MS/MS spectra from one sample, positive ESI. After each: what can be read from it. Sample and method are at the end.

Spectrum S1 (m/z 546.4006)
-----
89.0603: I = 100
71.0863: I = 42 (C5H11+)
133.0862: I = 36
291.2333: I = 30 (C19H31O2+)
121.0651: I = 29 (C8H9O+)
165.0910: I = 19 (C10H13O2+)
247.2054: I = 18 (C17H27O+)
57.0707: I = 15 (C4H9+)
85.1019: I = 14 (C6H13+)
177.1115: I = 12
-----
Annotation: Tentatively CCCCCCCCCc1ccc(OCCOCCOCCOCCOCCOCCOCCO)cc1 or a related isomer (C29H52O8, [M+NH4]+). Confidence 0.53. RT 384 s.
Chance of each structure for C29H52O8 [M+NH4]+: CCCCCCCCCc1ccc(OCCOCCOCCOCCOCCOCCOCCO)cc1, p=31%; CCCCCCC(C)(C)c1ccc(OCCOCCOCCOCCOCCOCCOCCO)cc1, p=6%; CCC(C)CCC(CC)c1ccc(OCCOCCOCCOCCOCCOCCOCCO)cc1, p=5%; CC(C)CCCCCCc1ccc(OCCOCCOCCOCCOCCOCCOCCO)cc1, p=3%; none of these, p=55%

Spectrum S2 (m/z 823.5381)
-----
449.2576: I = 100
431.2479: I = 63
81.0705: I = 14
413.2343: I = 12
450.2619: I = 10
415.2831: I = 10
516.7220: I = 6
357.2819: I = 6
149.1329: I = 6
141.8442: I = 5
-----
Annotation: Fragments with one fitting formula: 149.1329 C11H17+, 81.0705 C6H9+. No confident formula. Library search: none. RT 309 s.

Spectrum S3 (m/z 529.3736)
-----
89.0603: I = 100
133.0861: I = 49
121.0652: I = 39 (C8H9O+)
71.0863: I = 36 (C5H11+)
85.1018: I = 27 (C6H13+)
57.0708: I = 26 (C4H9+)
291.2318: I = 25 (C19H31O2+)
247.2057: I = 22 (C17H27O+)
165.0911: I = 19 (C10H13O2+)
177.1127: I = 13
-----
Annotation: Tentatively CCCCCCCCCc1ccc(OCCOCCOCCOCCOCCOCCOCCO)cc1 or a related isomer (C29H52O8, [M+H]+). Confidence 0.53. RT 384 s.
Chance of each structure for C29H52O8 [M+H]+: CCCCCCCCCc1ccc(OCCOCCOCCOCCOCCOCCOCCO)cc1, p=34%; CCCCCCC(C)(C)c1ccc(OCCOCCOCCOCCOCCOCCOCCO)cc1, p=5%; CCCCCCCCCc1ccccc1OCCOCCOCCOCCOCCOCCOCCO, p=3%; none of these, p=58%

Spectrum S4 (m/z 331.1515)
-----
203.1065: I = 100 (C13H15O2+ loss of C4H9NaO3)
331.1508: I = 93 (precursor)
224.0592: I = 24
267.2082: I = 24
285.2222: I = 22
243.1379: I = 17 (C16H19O2+ loss of CH5NaO3)
327.1462: I = 14
149.0964: I = 13 (C10H13O+ loss of C7H11NaO4)
81.0704: I = 13 (C6H9+)
98.0719: I = 13
-----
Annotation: Ion formula probably C17H24NaO5+. Another ion of the same compound would help confirm this. Confidence 0.80. RT 291 s.

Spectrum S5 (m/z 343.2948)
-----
240.2321: I = 100 (C15H30NO+ loss of C4H9NO2)
95.0860: I = 10 (C7H11+)
147.1170: I = 9 (C11H15+ loss of C8H24N2O3)
241.2358: I = 7
161.1327: I = 6 (C12H17+ loss of C7H22N2O3)
109.1014: I = 6 (C8H13+)
135.1168: I = 6 (C10H15+)
107.0857: I = 6 (C8H11+)
121.1013: I = 5 (C9H13+)
201.1635: I = 5
-----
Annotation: The ion is C19H39N2O3+. Confidence 1.00. RT 295 s.
Chance of each structure: Lauramidopropyl betaine, CCCCCCCCCCCC(=O)NCCC[N+](C)(C)CC(=O)[O-] as [M+H]+, p=30%; acetyloxy-[3-(dodecanoylamino)propyl]-dimethylazanium, CCCCCCCCCCCC(=O)NCCC[N+](C)(C)OC(C)=O as [M]+, p=5%; none of these, p=65%

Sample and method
Sample origin: Rattus norvegicus
MS platform: Q Exactive
Study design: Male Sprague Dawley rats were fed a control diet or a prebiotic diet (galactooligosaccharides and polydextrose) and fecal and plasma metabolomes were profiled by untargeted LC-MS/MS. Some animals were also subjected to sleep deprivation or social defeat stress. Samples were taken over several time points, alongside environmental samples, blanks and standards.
Sample: strain: Sprague Dawley; sleep: sleep deprivation; treatment: prebiotic diet (GOS and polydextrose); time: time point 3; method: C18 reverse phase, positive mode, Q Exactive; extract: methanol-water methanol-water (1:1); material: feces; latitude and longitude as deposited: 42.06 N, 87.67 W
Study: ONR Primary - Stool and Plasma
